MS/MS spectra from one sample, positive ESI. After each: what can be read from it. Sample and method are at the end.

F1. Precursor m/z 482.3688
227.201 (999)(C14H27O2+) 228.204 (170) 465.343 (140)(C24H49O8+ (loss of NH3)) 482.370 (89)(C24H52NO8+ (precursor))
Result: Likely CCCCCCCCCCCC(=O)OCCOCCOCCOCCOCCOCCO or a close isomer (C24H48O8, [M+NH4]+). Retention time: 6.3 min.
Candidates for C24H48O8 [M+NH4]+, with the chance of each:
- CCCCCCCCCCCC(=O)OCCOCCOCCOCCOCCOCCO 77%
- something else 23%

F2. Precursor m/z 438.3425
227.201 (999)(C14H27O2+) 228.204 (180) 421.315 (146)(C22H45O7+ (loss of NH3))
Result: Likely CCCCCCCCCCCC(=O)OCCOCCOCCOCCOCCO or a close isomer (C22H44O7, [M+NH4]+). Class: Fatty Acyls. Retention time: 6.3 min.
Candidates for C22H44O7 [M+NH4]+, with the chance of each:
- CCCCCCCCCCCC(=O)OCCOCCOCCOCCOCCO 75%
- something else 25%

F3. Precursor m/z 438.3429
227.201 (999)(C14H27O2+) 228.205 (146) 421.315 (123)(C22H45O7+ (loss of NH3))
Result: Likely CCCCCCCCCCCC(=O)OCCOCCOCCOCCOCCO or a close isomer (C22H44O7, [M+NH4]+). Retention time: 6.3 min.
Candidates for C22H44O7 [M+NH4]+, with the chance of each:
- CCCCCCCCCCCC(=O)OCCOCCOCCOCCOCCO 75%
- something else 25%

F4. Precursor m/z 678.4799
85.102 (24)(C6H13+) 87.044 (32)(C4H7O2+) 89.059 (84)(C4H9O2+) 121.066 (25) 121.105 (15) 127.147 (14) 133.086 (146) 134.093 (13) 135.080 (17)(C9H11O+) 147.078 (32) 149.095 (14)(C10H13O+) 165.092 (13)(C10H13O2+) 177.112 (76)(C8H17O4+) 191.105 (15)(C12H15O2+) 219.123 (17)(C10H19O5+) 227.206 (20) 243.120 (20) 247.206 (111)(C17H27O+) 265.169 (28) 273.217 (14) 291.232 (96)(C19H31O2+) 292.226 (29)(C18H30NO2+) 297.158 (13) 335.254 (13) 336.253 (14)(C20H34NO3+) 435.285 (19) 495.256 (17) 597.335 (22) 661.451 (155)(C35H65O11+ (loss of NH3)) 662.456 (59) 663.465 (17) 675.387 (22) 675.468 (131) 676.419 (25) 676.477 (60) 678.477 (999)(C35H68NO11+ (precursor))
Result: Ion C35H68NO11+, likely [M+NH4]+ of C35H64O11; structure open. Retention time: 6.4 min.
Candidates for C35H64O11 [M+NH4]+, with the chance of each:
- CCCCCCCCCc1ccc(OCCOCCOCCOCCOCCOCCOCCOCCOCCOCCO)cc1 26%
- CCCCCCC(C)(C)c1ccc(OCCOCCOCCOCCOCCOCCOCCOCCOCCOCCO)cc1 19%
- something else 55%

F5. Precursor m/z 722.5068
85.101 (55)(C6H13+) 87.044 (50)(C4H7O2+) 89.060 (475)(C4H9O2+) 119.084 (43)(C9H11+) 121.065 (92)(C8H9O+) 131.088 (39) 133.086 (238) 135.116 (50)(C10H15+) 149.097 (48) 175.098 (63)(C11H13NO+•) 177.111 (125)(C8H17O4+) 221.145 (42) 247.204 (166)(C17H27O+) 283.240 (66)(C21H31+) 291.230 (166)(C19H31O2+) 292.236 (70) 343.265 (69) 423.289 (45) 463.309 (57) 485.294 (102)(C22H45O11+) 523.339 (53) 545.312 (61) 603.345 (40) 605.329 (139) 643.364 (39) 663.375 (49) 664.372 (77) 665.347 (206) 666.353 (51) 705.480 (110)(C37H69O12+ (loss of NH3)) 706.478 (42) 719.403 (42) 719.490 (274) 720.424 (91) 720.485 (141) 722.503 (999)(C37H72NO12+ (precursor))
Result: [M+NH4]+ of C37H68O12; best candidate, uncertain: CCCCCCCCCc1ccc(OCCOCCOCCOCCOCCOCCOCCOCCOCCOCCOCCO)cc1. Class: Phenol ethers. Retention time: 6.4 min.
Candidates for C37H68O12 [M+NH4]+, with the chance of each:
- CCCCCCCCCc1ccc(OCCOCCOCCOCCOCCOCCOCCOCCOCCOCCOCCO)cc1 55%
- something else 45%

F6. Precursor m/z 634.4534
85.101 (39)(C6H13+) 87.043 (36)(C4H7O2+) 89.059 (115)(C4H9O2+) 103.037 (19) 121.068 (23) 133.087 (159) 135.115 (31) 159.115 (24) 175.096 (25)(C8H15O4+) 175.147 (22)(C13H19+) 177.111 (91)(C8H17O4+) 187.150 (21) 189.165 (21) 221.140 (23)(C13H19NO2+•) 247.200 (66) 257.228 (24) 291.231 (102)(C19H31O2+) 292.235 (28) 317.251 (32) 377.270 (21) 437.296 (28) 491.281 (29)(C24H43O10+) 497.317 (39) 519.295 (25) 553.307 (26) 557.327 (82) 558.340 (34) 579.317 (23) 617.428 (203)(C33H61O10+ (loss of NH3)) 618.432 (107) 619.424 (26) 631.362 (32) 631.430 (64) 632.404 (40) 632.442 (39) 634.453 (999)(C33H64NO10+ (precursor))
Result: [M+NH4]+ of C33H60O10; best candidate, uncertain: Nonoxynol-9, CCCCCCCCCc1ccc(OCCOCCOCCOCCOCCOCCOCCOCCOCCO)cc1. Retention time: 6.4 min.
Candidates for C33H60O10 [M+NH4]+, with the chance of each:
- Nonoxynol-9, CCCCCCCCCc1ccc(OCCOCCOCCOCCOCCOCCOCCOCCOCCO)cc1 67%
- CCC(C)CC(C)(CC)c1ccc(OCCOCCOCCOCCOCCOCCOCCOCCOCCO)cc1 5%
- CCC(C)CCC(CC)c1ccc(OCCOCCOCCOCCOCCOCCOCCOCCOCCO)cc1 5%
- CCCCCCC(C)(C)c1ccc(OCCOCCOCCOCCOCCOCCOCCOCCOCCO)cc1 3%
- something else 20%

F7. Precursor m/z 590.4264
85.102 (97)(C6H13+) 87.044 (38)(C4H7O2+) 89.060 (236) 90.063 (32) 119.051 (31) 121.065 (112)(C8H9O+) 127.149 (51)(C9H19+) 133.086 (232) 134.075 (33) 159.120 (37) 163.117 (31) 168.105 (27) 177.115 (119) 209.114 (44) 210.114 (37) 221.142 (31) 247.205 (246)(C17H27O+) 248.217 (26) 249.212 (27) 265.154 (29) 291.234 (220) 305.250 (28) 447.262 (72) 448.270 (40) 467.308 (35) 529.366 (43) 538.578 (26) 540.317 (27) 573.399 (488)(C31H57O9+ (loss of NH3)) 574.404 (141) 581.899 (37) 584.370 (49) 587.377 (55) 587.410 (100) 588.354 (75) 590.428 (999)(C31H60NO9+ (precursor))
Result: Best ion formula, uncertain: C31H60NO9+. Retention time: 6.4 min.

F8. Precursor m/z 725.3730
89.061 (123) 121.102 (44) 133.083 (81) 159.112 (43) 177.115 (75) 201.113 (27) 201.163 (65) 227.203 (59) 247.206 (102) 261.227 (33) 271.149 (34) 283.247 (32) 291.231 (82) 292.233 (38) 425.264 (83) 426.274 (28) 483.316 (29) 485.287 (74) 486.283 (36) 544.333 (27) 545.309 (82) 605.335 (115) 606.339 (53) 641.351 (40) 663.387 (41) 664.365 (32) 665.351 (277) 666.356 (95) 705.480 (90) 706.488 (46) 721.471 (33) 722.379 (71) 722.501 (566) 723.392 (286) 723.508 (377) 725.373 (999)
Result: Best ion formula, uncertain: C35H58NaO14+. A better scan would help confirm this. Retention time: 6.4 min.

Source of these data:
Species: Homo sapiens
Mass spectrometer: maXis impact HD
Material: stool (fecal swab)
Method: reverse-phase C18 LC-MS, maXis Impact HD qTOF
Extract: 90% ethanol-water
Title: American Gut Phase 1 - Metabolomics
